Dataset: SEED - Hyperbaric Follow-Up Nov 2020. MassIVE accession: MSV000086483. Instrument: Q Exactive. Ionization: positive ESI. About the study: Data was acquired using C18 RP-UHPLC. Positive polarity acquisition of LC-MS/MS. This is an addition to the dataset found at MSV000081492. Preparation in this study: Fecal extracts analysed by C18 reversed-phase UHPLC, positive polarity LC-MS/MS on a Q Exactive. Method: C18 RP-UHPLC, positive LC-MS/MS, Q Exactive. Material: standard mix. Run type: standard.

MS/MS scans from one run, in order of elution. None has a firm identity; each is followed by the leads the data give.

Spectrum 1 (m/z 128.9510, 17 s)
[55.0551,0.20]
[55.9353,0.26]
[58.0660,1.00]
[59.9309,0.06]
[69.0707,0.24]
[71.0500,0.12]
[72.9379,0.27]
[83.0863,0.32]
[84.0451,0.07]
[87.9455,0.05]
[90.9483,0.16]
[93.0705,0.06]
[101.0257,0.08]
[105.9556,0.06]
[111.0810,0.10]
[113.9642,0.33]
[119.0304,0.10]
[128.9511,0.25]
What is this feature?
Best ion formula, uncertain: C2H3Cl2O2+. The call may need more than this one scan. Much of the strong signal is not assigned to this ion.

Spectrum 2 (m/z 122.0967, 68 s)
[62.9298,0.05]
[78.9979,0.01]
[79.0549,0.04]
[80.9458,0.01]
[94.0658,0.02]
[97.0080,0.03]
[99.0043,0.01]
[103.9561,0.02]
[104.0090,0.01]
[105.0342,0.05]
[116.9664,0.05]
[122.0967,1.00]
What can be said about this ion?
Best ion formula, uncertain: C8H12N+. May be an in-source fragment.

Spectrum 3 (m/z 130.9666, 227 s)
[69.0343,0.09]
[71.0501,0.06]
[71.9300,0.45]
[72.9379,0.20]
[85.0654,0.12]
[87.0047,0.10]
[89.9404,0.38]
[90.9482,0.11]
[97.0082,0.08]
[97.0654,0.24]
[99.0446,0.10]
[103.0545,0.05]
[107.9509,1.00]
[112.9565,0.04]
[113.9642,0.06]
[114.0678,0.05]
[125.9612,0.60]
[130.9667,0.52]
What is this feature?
Likely inorganic or metal-containing ion. (p = 0.80)

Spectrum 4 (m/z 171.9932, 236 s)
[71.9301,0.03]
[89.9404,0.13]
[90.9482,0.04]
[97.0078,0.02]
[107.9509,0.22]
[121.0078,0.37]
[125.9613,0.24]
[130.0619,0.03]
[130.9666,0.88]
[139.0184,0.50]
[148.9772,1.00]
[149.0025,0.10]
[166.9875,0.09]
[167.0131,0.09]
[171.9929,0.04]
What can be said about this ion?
Likely inorganic or metal-containing ion. (p = 0.80)

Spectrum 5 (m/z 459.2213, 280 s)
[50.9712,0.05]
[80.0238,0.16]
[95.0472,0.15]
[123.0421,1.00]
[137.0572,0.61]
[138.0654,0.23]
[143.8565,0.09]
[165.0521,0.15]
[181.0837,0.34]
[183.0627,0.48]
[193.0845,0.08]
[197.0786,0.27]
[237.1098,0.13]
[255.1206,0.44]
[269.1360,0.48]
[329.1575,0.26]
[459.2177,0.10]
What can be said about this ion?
Best ion formula, uncertain: C20H36NaO10+. (p = 0.59).
Assigned peaks: 95.0472: C4H8NaO+; 123.0421: C5H8NaO2+; 137.0572: C6H10NaO2+; 165.0521: C7H10NaO3+; 181.0837: C8H14NaO3+; 183.0627: C7H12NaO4+; 193.0845: C9H14NaO3+; 197.0786: C8H14NaO4+; 237.1098: C11H18NaO4+; 255.1206: C11H20NaO5+; 269.1360: C12H22NaO5+ (loss of C8H14O5); 329.1575: C14H26NaO7+ (loss of C6H10O3); 459.2177: C20H36NaO10+ (precursor)

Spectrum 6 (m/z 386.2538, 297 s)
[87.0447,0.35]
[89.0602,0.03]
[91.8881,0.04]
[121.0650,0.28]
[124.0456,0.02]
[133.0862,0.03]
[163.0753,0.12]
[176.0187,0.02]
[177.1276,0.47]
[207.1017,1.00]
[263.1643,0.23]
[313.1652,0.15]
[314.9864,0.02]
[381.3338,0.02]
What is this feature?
Tentatively Cc1cc(CCC(=O)OCCOCCOCCO)cc(C(C)(C)C)c1O or a related isomer (C20H32O6, [M+NH4]+). Likely class: Benzene and substituted derivatives. (p = 0.53).
Assigned peaks: 87.0447: C4H7O2+; 121.0650: C8H9O+; 163.0753: C10H11O2+; 177.1276: C12H17O+; 207.1017: C12H15O3+ (loss of C8H21NO3); 313.1652: C16H25O6+ (loss of C4H11N)
Chance of each structure for C20H32O6 [M+NH4]+: Cc1cc(CCC(=O)OCCOCCOCCO)cc(C(C)(C)C)c1O 47%; not listed 53%

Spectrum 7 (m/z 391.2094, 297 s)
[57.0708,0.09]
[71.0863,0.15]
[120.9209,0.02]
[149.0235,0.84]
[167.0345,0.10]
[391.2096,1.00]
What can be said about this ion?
Likely Cc1cc(CCC(=O)OCCOCCOCCO)cc(C(C)(C)C)c1O (C20H32O6, [M+Na]+). Likely class: Benzene and substituted derivatives. Another ion of the same compound would help confirm this. (p = 0.75).
Assigned peaks: 57.0708: C4H9+ from *C(C)(C)C; 71.0863: C5H11+; 149.0235: C8H5O3+; 167.0345: C8H7O4+; 391.2096: C20H32NaO6+ (precursor)

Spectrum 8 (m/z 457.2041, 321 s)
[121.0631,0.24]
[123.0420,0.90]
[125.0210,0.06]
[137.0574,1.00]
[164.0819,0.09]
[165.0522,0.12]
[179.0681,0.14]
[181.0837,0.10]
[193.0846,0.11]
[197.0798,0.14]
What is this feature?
Likely formula C20H34O10 ([M+Na]+, ion C20H34NaO10+). A better scan would help confirm this. (p = 0.80).
Assigned peaks: 121.0631: C6H10NaO+; 123.0420: C5H8NaO2+; 125.0210: C4H6NaO3+; 137.0574: C6H10NaO2+; 165.0522: C7H10NaO3+; 179.0681: C8H12NaO3+; 181.0837: C8H14NaO3+; 193.0846: C9H14NaO3+; 197.0798: C8H14NaO4+

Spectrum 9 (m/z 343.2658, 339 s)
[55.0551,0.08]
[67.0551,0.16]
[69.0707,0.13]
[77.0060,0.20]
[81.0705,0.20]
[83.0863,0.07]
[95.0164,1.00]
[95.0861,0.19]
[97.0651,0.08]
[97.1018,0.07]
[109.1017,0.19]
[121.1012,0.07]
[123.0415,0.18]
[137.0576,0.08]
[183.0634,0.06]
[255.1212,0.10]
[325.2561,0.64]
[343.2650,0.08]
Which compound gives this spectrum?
Best ion formula, uncertain: C20H39O2S+. (p = 0.62).
Assigned peaks: 55.0551: C4H7+; 67.0551: C5H7+; 69.0707: C5H9+; 77.0060: C2H5OS+; 81.0705: C6H9+; 83.0863: C6H11+; 95.0164: C2H7O2S+; 95.0861: C7H11+; 97.0651: C6H9O+; 97.1018: C7H13+; 109.1017: C8H13+; 121.1012: C9H13+; 325.2561: C20H37OS+ (loss of H2O); 343.2650: C20H39O2S+ (precursor)
Chance of each structure for C20H38O2S [M+H]+: CCCCCC=CCC=CCCCCCCCCS(=O)CCO (in silico) 16%; not listed 84%

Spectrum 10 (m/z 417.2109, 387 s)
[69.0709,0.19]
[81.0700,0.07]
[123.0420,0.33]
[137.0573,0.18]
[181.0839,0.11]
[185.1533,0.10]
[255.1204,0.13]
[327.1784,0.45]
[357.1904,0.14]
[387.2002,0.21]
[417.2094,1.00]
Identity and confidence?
Likely formula C18H34O9 ([M+Na]+, ion C18H34NaO9+). Another ion of the same compound would help confirm this. (p = 0.73).
Assigned peaks: 69.0709: C5H9+; 81.0700: C6H9+; 123.0420: C5H8NaO2+; 137.0573: C6H10NaO2+; 181.0839: C8H14NaO3+; 185.1533: C11H21O2+; 255.1204: C11H20NaO5+ (loss of C7H14O4); 327.1784: C15H28NaO6+ (loss of C3H6O3); 357.1904: C16H30NaO7+ (loss of C2H4O2); 387.2002: C17H32NaO8+ (loss of CH2O); 417.2094: C18H34NaO9+ (precursor)

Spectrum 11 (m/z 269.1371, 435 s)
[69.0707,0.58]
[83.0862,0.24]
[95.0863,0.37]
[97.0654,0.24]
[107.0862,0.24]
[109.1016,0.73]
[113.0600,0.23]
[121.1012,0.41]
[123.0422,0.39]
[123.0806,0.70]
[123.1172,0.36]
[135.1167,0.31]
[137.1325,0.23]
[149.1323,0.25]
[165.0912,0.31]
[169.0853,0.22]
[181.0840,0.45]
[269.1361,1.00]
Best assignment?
Best ion formula, uncertain: C12H22NaO5+. The call may need more than this one scan. (p = 0.67).
Assigned peaks: 69.0707: C5H9+; 83.0862: C6H11+ (loss of C6H11NaO5); 95.0863: C7H11+ (loss of C5H11NaO5); 97.0654: C6H9O+ (loss of C6H13NaO4); 107.0862: C8H11+ (loss of C4H11NaO5); 109.1016: C8H13+ (loss of C4H9NaO5); 113.0600: C6H9O2+ (loss of C6H13NaO3); 121.1012: C9H13+ (loss of C3H9NaO5); 123.0422: C5H8NaO2+ (loss of C7H14O3); 123.1172: C9H15+ (loss of C3H7NaO5); 135.1167: C10H15+ (loss of C2H7NaO5); 137.1325: C10H17+ (loss of C2H5NaO5); 149.1323: C11H17+ (loss of CH5NaO5); 165.0912: C10H13O2+ (loss of C2H9NaO3); 181.0840: C8H14NaO3+ (loss of C4H8O2); 269.1361: C12H22NaO5+ (precursor)

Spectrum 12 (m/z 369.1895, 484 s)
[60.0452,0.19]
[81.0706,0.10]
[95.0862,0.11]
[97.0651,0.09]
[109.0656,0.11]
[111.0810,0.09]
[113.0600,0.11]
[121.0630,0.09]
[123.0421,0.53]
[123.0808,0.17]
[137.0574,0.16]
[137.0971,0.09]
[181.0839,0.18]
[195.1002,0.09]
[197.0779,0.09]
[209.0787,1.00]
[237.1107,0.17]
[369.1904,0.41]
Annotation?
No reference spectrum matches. No formula scored well. Fragments with one fitting formula: 113.0600 C6H9O2+, 111.0810 C7H11O+, 109.0656 C7H9O+, 97.0651 C6H9O+, 95.0862 C7H11+.

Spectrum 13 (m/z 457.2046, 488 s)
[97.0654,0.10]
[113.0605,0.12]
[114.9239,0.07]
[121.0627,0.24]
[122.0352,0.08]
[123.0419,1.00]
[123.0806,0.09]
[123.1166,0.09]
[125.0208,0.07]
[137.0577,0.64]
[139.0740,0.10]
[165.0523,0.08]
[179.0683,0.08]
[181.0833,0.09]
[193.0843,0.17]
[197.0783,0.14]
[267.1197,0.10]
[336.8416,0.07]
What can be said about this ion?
Likely formula C20H34O10 ([M+Na]+, ion C20H34NaO10+). (p = 0.79).
Assigned peaks: 97.0654: C6H9O+; 113.0605: C6H9O2+; 121.0627: C6H10NaO+; 123.0419: C5H8NaO2+; 123.1166: C9H15+; 125.0208: C4H6NaO3+; 137.0577: C6H10NaO2+; 139.0740: C6H12NaO2+; 165.0523: C7H10NaO3+; 179.0683: C8H12NaO3+; 181.0833: C8H14NaO3+; 193.0843: C9H14NaO3+; 197.0783: C8H14NaO4+

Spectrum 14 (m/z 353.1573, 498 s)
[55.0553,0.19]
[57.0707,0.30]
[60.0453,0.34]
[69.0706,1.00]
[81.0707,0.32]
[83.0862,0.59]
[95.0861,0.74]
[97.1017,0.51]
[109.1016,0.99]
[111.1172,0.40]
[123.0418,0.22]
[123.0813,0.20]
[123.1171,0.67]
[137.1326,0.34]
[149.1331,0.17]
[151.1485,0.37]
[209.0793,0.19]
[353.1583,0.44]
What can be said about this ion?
Likely formula C16H26O7 ([M+Na]+, ion C16H26NaO7+). (p = 0.72).
Assigned peaks: 55.0553: C4H7+; 57.0707: C4H9+; 69.0706: C5H9+; 81.0707: C6H9+; 83.0862: C6H11+; 95.0861: C7H11+; 97.1017: C7H13+; 109.1016: C8H13+; 111.1172: C8H15+; 123.0418: C5H8NaO2+; 123.1171: C9H15+; 137.1326: C10H17+; 149.1331: C11H17+; 151.1485: C11H19+; 209.0793: C9H14NaO4+ (loss of C7H12O3); 353.1583: C16H26NaO7+ (precursor)

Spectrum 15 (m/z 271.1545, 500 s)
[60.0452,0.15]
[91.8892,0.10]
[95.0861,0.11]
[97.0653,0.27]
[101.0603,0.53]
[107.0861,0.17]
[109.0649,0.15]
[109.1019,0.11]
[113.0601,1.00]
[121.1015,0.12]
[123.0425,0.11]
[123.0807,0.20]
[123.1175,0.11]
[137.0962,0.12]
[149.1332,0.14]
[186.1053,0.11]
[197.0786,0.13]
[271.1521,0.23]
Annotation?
Best ion formula, uncertain: C14H23O5+. (p = 0.86).
Assigned peaks: 95.0861: C7H11+ (loss of C7H12O5); 97.0653: C6H9O+ (loss of C8H14O4); 101.0603: C5H9O2+ (loss of C9H14O3); 107.0861: C8H11+ (loss of C6H12O5); 109.0649: C7H9O+ (loss of C7H14O4); 109.1019: C8H13+ (loss of C6H10O5); 113.0601: C6H9O2+ (loss of C8H14O3); 121.1015: C9H13+ (loss of C5H10O5); 123.1175: C9H15+ (loss of C5H8O5); 137.0962: C9H13O+ (loss of C5H10O4); 149.1332: C11H17+ (loss of C3H6O5); 186.1053: C13H14O+•; 271.1521: C14H23O5+ (precursor)

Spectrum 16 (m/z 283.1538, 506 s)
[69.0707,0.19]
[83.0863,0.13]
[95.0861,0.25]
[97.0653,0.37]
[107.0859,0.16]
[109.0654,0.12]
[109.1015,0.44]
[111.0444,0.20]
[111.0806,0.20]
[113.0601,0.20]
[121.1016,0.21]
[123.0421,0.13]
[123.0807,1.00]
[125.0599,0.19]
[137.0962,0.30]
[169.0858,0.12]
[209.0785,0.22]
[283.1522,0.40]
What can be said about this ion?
Likely formula C15H22O5 ([M+H]+, ion C15H23O5+). (p = 0.74).
Assigned peaks: 69.0707: C5H9+; 83.0863: C6H11+; 95.0861: C7H11+ (loss of C8H12O5); 97.0653: C6H9O+ (loss of C9H14O4); 107.0859: C8H11+ (loss of C7H12O5); 109.0654: C7H9O+ (loss of C8H14O4); 109.1015: C8H13+ (loss of C7H10O5); 111.0444: C6H7O2+ (loss of C9H16O3); 111.0806: C7H11O+ (loss of C8H12O4); 113.0601: C6H9O2+ (loss of C9H14O3); 121.1016: C9H13+ (loss of C6H10O5); 125.0599: C7H9O2+ (loss of C8H14O3); 137.0962: C9H13O+ (loss of C6H10O4); 169.0858: C9H13O3+ (loss of C6H10O2); 283.1522: C15H23O5+ (precursor)
Chance of each structure for C15H22O5 [M+H]+: artemisinin, CC1CCC2C(C)C(=O)OC3OC4(C)CCC1C32OO4 34%; CC(C=CC1(O)C2(C)COC1(C)CC(O)C2)=CC(=O)O 9%; CC1CCC23OOC(C)(O2)C2OC3(C1)C(C)C(=O)C2C 5%; not listed 52%

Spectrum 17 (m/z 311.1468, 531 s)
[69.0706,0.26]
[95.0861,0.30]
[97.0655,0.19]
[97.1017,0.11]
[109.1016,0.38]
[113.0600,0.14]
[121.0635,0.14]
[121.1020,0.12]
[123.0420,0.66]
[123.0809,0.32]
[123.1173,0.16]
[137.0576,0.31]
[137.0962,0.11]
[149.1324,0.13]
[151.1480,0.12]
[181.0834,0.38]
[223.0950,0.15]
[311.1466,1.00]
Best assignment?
Best ion formula, uncertain: C14H24NaO6+. (p = 0.71).
Assigned peaks: 69.0706: C5H9+; 95.0861: C7H11+; 97.0655: C6H9O+; 97.1017: C7H13+; 109.1016: C8H13+; 113.0600: C6H9O2+ (loss of C8H15NaO4); 121.0635: C6H10NaO+ (loss of C8H14O5); 121.1020: C9H13+ (loss of C5H11NaO6); 123.0420: C5H8NaO2+ (loss of C9H16O4); 123.1173: C9H15+ (loss of C5H9NaO6); 137.0576: C6H10NaO2+ (loss of C8H14O4); 137.0962: C9H13O+ (loss of C5H11NaO5); 149.1324: C11H17+ (loss of C3H7NaO6); 151.1480: C11H19+ (loss of C3H5NaO6); 181.0834: C8H14NaO3+ (loss of C6H10O3); 223.0950: C10H16NaO4+ (loss of C4H8O2); 311.1466: C14H24NaO6+ (precursor)

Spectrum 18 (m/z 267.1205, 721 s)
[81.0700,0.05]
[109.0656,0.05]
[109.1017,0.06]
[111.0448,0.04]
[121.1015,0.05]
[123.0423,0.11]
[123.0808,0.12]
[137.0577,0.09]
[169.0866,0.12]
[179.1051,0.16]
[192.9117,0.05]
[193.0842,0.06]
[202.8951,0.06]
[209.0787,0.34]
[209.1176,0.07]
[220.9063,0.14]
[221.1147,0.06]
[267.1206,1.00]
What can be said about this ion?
Likely formula C12H20O5 ([M+Na]+, ion C12H20NaO5+). (p = 0.81).
Assigned peaks: 81.0700: C6H9+ (loss of C6H11NaO5); 109.0656: C7H9O+ (loss of C5H11NaO4); 109.1017: C8H13+ (loss of C4H7NaO5); 111.0448: C6H7O2+ (loss of C6H13NaO3); 121.1015: C9H13+ (loss of C3H7NaO5); 123.0423: C5H8NaO2+ (loss of C7H12O3); 137.0577: C6H10NaO2+ (loss of C6H10O3); 169.0866: C9H13O3+ (loss of C3H7NaO2); 179.1051: C9H16NaO2+ (loss of C3H4O3); 193.0842: C9H14NaO3+ (loss of C3H6O2); 209.0787: C9H14NaO4+ (loss of C3H6O); 209.1176: C12H17O3+ (loss of H3NaO2); 221.1147: C11H18NaO3+ (loss of CH2O2); 267.1206: C12H20NaO5+ (precursor)
